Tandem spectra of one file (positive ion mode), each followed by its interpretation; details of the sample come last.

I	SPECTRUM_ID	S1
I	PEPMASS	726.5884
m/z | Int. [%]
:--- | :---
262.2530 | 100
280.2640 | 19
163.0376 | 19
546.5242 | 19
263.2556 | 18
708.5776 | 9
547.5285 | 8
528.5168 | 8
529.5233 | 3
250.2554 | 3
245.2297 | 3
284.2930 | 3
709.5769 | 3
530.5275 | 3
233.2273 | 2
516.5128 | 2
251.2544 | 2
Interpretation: Precursor loses C6H12O6 to 546.5242. Peaks explained: 708.5776 C42H78NO7+, 546.5242 C36H68NO2+, 280.2640 C18H34NO+, 262.2530 C18H32N+. A weak lead: HexCer 36:2;O2, C42H79NO8, [M+H]+. Retention time: 642 s.

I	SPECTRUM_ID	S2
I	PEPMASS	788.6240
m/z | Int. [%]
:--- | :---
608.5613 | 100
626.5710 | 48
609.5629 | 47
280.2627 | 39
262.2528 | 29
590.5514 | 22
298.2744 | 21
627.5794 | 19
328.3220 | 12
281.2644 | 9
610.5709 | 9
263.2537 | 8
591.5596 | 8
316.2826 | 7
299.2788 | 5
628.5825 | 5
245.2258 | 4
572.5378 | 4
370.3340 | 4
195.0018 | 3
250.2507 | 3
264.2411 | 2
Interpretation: Precursor loses C6H10O5 to 626.5710, C6H12O6 to 608.5613. Fragments: 626.5710 C38H76NO5+, 608.5613 C38H74NO4+, 262.2528 C18H32N+. A weak lead: HexCer 38:1;O4, C44H85NO10, [M+H]+. Retention time: 643 s.

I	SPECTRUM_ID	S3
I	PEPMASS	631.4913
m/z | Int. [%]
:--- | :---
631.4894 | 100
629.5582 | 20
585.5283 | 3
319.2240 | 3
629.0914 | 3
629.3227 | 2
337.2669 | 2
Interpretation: Best ion formula, uncertain: C37H68NaO6+. This scan alone may not settle the call. Retention time: 667 s.

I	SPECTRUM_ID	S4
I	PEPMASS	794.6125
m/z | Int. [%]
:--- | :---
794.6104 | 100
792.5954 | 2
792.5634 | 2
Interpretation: The ion is C44H85NNaO9+. Another ion of the same compound would help confirm this. Retention time: 676 s.

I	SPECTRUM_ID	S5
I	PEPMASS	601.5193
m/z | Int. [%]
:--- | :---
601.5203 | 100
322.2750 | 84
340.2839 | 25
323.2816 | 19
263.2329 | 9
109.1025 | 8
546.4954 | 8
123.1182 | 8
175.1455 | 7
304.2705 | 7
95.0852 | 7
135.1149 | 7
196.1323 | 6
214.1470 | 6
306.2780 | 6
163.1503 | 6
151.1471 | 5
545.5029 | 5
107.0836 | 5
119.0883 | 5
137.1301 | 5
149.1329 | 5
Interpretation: The ion is C39H69O4+. This scan alone may not settle the call. Some main peaks are unassigned, so the spectrum may be mixed. Retention time: 638 s.

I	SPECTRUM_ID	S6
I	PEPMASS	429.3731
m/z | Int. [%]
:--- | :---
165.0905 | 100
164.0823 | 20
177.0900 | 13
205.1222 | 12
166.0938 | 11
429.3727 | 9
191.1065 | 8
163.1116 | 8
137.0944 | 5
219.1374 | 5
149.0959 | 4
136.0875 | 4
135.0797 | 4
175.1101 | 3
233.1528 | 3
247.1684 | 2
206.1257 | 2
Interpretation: Likely formula C29H48O2 ([M+H]+, ion C29H49O2+). Likely class: Prenol lipids. Retention time: 666 s.
Structure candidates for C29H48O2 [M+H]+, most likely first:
- C=C(C)CCCC(C)CCCC(C)CCCC1(C)CCc2c(C)c(O)c(C)c(C)c2O1: 30%
- C=C(C)C(CCC(C)CCCC(C)C)CCC1(C)CCc2c(C)c(O)c(C)c(C)c2O1: 3%
- other: 67%

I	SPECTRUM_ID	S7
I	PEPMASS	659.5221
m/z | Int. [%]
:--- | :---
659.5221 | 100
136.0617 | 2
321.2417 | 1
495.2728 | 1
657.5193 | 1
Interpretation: The ion is C39H72NaO6+. This scan alone may not settle the call. Retention time: 691 s.

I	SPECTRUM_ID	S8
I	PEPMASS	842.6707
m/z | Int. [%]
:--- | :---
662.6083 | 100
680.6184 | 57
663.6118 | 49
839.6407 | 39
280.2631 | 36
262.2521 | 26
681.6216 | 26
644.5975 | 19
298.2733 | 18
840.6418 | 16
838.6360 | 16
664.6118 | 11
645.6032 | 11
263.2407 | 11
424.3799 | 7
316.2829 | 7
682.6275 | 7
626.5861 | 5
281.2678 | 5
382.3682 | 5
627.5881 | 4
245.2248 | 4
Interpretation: Precursor loses C6H10O5 to 680.6184, C6H12O6 to 662.6083. Peaks explained: 680.6184 C42H82NO5+, 662.6083 C42H80NO4+, 644.5975 C42H78NO3+, 280.2631 C18H34NO+. A weak lead: HexCer 42:2;O4, C48H91NO10, [M+H]+. Retention time: 679 s.

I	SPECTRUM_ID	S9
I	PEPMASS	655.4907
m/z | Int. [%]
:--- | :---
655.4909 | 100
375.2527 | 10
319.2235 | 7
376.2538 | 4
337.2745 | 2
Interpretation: Main product ions: 375.2527 C23H35O4+, 337.2745 C21H37O3+. Best ion formula, uncertain: C39H68NaO6+. Retention time: 647 s.

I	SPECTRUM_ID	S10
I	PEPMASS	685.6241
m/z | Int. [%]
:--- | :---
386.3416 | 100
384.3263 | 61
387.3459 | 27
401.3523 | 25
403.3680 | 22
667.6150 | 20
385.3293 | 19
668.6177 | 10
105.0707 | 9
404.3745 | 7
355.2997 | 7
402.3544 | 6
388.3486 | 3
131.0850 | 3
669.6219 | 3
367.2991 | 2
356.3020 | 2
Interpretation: Precursor loses H2O to 667.6150. Assigned ions: 386.3416 C26H44NO+, 384.3263 C26H42NO+. Best ion formula, uncertain: C44H81N2O3+. Retention time: 663 s.
Structure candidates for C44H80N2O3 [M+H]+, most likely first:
- CCCCCCCCCCCCCCCCCC(=O)NCc1cccc(CNC(=O)CCCCCCCCCCC(O)CCCCCC)c1: 26%
- other: 74%

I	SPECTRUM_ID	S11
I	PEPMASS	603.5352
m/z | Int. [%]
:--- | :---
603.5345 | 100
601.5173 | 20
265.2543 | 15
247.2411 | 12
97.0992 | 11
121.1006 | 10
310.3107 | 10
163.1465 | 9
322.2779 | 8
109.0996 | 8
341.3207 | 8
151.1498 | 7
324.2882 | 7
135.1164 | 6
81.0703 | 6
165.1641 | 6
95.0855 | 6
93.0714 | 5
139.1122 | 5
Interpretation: Assigned ions: 341.3207 C25H41+, 121.1006 C9H13+. Best ion formula, uncertain: C39H71O4+. Retention time: 663 s.

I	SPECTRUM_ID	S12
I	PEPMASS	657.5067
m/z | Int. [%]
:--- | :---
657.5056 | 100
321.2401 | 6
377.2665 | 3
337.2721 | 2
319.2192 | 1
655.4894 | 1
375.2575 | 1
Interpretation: Peaks explained: 377.2665 C21H38NaO4+, 337.2721 C19H38NaO3+, 321.2401 C18H34NaO3+. Likely formula C39H70O6 ([M+Na]+, ion C39H70NaO6+). Retention time: 668 s.

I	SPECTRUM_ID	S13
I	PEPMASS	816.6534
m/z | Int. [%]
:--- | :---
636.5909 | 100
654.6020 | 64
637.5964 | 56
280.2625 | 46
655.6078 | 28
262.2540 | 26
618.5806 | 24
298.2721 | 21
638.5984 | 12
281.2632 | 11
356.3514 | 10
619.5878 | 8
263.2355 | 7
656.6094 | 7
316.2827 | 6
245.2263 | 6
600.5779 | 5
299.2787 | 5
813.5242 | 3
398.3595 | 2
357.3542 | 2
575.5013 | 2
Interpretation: Precursor loses C6H10O5 to 654.6020, C6H12O6 to 636.5909. Fragments: 654.6020 C40H80NO5+, 618.5806 C40H76NO3+, 262.2540 C18H32N+. The ion is C46H90NO10+. Retention time: 680 s.

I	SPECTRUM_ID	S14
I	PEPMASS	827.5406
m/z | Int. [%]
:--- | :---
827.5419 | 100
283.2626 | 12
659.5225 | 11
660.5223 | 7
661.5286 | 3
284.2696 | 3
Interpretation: Best ion formula, uncertain: C46H78NNaO8P+. What was isolated is the M+1 isotope of that ion. Retention time: 689 s.

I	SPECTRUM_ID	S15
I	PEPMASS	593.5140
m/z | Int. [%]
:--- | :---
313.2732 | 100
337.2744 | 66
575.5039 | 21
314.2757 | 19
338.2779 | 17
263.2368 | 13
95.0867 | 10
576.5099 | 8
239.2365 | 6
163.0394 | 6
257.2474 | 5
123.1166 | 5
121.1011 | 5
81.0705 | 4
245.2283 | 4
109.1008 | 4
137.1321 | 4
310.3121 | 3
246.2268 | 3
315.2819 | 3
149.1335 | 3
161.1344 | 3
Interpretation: Precursor loses H2O to 575.5039. Main product ions: 337.2744 C21H37O3+, 313.2732 C19H37O3+. Best ion formula, uncertain: C37H69O5+. Retention time: 669 s.

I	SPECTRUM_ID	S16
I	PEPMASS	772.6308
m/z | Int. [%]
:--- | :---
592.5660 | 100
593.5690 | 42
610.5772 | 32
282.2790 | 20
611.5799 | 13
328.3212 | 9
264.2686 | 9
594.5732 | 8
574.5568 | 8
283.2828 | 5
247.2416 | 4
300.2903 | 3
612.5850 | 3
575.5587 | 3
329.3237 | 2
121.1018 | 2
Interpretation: Precursor loses C6H10O5 to 610.5772, C6H12O6 to 592.5660. Likely formula C44H85NO9 ([M+H]+, ion C44H86NO9+). Likely class: Sphingolipids. Retention time: 674 s.

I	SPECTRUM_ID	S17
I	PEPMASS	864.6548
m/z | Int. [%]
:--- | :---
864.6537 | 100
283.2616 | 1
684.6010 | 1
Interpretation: The ion is C48H91NNaO10+. Another ion of the same compound would help confirm this. Retention time: 681 s.

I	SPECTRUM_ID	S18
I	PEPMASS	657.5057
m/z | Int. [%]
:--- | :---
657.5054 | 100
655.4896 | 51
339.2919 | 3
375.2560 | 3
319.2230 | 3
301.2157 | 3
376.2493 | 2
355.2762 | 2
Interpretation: The ion is C39H70NaO6+. Retention time: 645 s.

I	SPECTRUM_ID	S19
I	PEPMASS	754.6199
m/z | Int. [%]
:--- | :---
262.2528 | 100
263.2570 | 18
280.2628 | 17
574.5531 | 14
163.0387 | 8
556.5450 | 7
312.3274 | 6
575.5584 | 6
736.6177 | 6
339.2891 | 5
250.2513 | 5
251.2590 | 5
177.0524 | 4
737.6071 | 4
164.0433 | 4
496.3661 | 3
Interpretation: A weak lead: HexCer 38:2;O2, C44H83NO8, [M+H]+. Retention time: 678 s.

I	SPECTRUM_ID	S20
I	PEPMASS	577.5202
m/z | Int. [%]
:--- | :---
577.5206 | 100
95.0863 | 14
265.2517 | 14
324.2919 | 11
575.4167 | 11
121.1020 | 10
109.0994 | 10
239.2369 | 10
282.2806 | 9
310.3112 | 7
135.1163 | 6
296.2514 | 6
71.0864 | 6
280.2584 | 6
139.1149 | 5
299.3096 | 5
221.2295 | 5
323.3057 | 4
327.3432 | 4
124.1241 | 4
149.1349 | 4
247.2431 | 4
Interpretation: Fragments: 121.1020 C9H13+, 95.0863 C7H11+. The ion is C37H69O4+. Retention time: 660 s.

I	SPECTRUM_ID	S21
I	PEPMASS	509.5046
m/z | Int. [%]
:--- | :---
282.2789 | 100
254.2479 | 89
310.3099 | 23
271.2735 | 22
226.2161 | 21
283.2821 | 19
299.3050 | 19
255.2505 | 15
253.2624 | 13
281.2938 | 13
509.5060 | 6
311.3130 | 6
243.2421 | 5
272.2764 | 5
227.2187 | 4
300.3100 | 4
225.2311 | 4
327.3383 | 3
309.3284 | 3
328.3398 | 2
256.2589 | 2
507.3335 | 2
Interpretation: [M+H]+ of C32H64N2O2; a weak lead is N-[2-(tetradecanoylamino)ethyl]hexadecanamide, CCCCCCCCCCCCCCCC(=O)NCCNC(=O)CCCCCCCCCCCCC or something close to it. Likely class: Fatty Acyls. Retention time: 670 s.
Structure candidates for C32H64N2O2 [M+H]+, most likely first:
- N-[2-(tetradecanoylamino)ethyl]hexadecanamide, CCCCCCCCCCCCCCCC(=O)NCCNC(=O)CCCCCCCCCCCCC: 50%
- other: 50%

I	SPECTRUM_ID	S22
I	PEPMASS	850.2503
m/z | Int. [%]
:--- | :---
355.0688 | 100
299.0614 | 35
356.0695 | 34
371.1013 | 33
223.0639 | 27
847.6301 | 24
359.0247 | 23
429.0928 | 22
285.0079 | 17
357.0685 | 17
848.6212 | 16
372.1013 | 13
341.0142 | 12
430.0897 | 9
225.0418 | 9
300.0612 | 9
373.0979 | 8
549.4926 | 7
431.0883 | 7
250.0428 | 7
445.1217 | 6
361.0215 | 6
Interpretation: Reads as siloxane background ion. Retention time: 657 s.

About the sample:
Source given for the study: food metagenome
Acquired on: maXis
Preparation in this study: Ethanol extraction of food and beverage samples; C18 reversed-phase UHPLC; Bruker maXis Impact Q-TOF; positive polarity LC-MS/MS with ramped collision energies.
Material: food and beverage
Extract: ethanol
Method: C18 RP-UHPLC, Bruker maXis Impact Q-TOF, positive mode LC-MS/MS
Title: Global Foodomics dataset 3500
